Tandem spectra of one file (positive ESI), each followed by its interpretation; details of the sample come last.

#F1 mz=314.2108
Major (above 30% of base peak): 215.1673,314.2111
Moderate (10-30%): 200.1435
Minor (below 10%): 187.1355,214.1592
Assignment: No annotation. tR 6.2 min.

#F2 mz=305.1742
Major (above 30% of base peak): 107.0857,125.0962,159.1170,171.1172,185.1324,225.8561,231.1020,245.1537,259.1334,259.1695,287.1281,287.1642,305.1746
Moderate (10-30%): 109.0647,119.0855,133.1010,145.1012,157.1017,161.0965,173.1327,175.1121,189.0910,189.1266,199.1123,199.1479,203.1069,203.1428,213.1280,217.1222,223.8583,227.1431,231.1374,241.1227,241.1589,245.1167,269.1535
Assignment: Fragments with one fitting formula: 173.1327 C13H17+, 171.1172 C13H15+, 159.1170 C12H15+, 133.1010 C10H13+, 125.0962 C8H13O+, 119.0855 C9H11+, 109.0647 C7H9O+, 107.0857 C8H11+. tR 6.2 min.

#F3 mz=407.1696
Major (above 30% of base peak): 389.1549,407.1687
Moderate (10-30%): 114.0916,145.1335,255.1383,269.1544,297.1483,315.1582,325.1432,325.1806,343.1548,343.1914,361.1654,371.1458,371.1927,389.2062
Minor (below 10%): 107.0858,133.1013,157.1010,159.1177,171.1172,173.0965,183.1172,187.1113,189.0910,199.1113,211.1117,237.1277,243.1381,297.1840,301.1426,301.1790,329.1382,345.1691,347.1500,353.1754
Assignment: Likely metal adduct ion. tR 6.1 min.

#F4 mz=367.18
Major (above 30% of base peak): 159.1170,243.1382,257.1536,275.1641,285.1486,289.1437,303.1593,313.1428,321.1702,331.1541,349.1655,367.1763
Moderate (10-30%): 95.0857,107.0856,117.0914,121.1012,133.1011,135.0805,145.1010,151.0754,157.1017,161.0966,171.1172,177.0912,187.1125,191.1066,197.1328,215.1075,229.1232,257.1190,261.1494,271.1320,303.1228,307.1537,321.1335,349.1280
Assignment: Reads as calcium adduct ion (CaC18H31O5+). tR 6.2 min.

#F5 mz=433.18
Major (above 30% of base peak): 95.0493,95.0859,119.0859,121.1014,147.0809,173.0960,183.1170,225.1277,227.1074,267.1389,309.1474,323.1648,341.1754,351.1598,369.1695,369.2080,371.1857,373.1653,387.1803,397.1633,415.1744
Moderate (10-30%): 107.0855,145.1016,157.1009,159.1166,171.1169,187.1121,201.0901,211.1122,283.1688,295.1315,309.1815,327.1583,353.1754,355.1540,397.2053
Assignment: Fragments with one fitting formula: 171.1169 C13H15+, 159.1166 C12H15+, 121.1014 C9H13+, 119.0859 C9H11+, 107.0855 C8H11+, 95.0859 C7H11+, 95.0493 C6H7O+. tR 6.1 min.

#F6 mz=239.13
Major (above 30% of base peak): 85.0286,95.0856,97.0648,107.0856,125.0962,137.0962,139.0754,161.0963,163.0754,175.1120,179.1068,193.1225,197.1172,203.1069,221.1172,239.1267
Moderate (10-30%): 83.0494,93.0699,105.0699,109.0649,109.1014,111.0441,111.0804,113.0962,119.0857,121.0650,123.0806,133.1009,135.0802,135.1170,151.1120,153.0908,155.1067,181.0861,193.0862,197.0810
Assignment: Fragments with one fitting formula: 151.1120 C10H15O+, 135.1170 C10H15+, 133.1009 C10H13+, 119.0857 C9H11+, 109.1014 C8H13+, 107.0856 C8H11+, 105.0699 C8H9+, 95.0856 C7H11+, 93.0699 C7H9+, 83.0494 C5H7O+. tR 6.1 min.

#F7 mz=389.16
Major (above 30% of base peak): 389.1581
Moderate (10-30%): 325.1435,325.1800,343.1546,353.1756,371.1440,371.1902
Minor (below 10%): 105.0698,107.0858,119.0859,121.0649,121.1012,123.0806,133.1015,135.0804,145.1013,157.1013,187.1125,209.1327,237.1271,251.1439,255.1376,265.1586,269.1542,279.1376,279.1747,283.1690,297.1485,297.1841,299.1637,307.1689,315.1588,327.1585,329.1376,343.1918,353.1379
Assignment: Fragments with one fitting formula: 135.0804 C9H11O+, 133.1015 C10H13+, 123.0806 C8H11O+, 121.1012 C9H13+, 121.0649 C8H9O+, 119.0859 C9H11+, 107.0858 C8H11+, 105.0698 C8H9+. tR 6.2 min.

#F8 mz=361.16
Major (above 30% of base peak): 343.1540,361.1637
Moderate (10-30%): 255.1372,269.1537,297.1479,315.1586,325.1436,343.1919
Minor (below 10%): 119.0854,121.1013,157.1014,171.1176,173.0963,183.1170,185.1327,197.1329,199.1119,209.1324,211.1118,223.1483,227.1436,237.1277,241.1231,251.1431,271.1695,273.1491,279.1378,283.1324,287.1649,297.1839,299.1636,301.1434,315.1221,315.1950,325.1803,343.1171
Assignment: Fragments with one fitting formula: 121.1013 C9H13+, 119.0854 C9H11+. tR 6.1 min.

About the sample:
Source given for the study: environmental samples
MS platform: Q Exactive
Preparation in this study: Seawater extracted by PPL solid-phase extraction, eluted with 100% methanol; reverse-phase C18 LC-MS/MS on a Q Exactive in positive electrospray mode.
Material: seawater dissolved organic matter
Extract: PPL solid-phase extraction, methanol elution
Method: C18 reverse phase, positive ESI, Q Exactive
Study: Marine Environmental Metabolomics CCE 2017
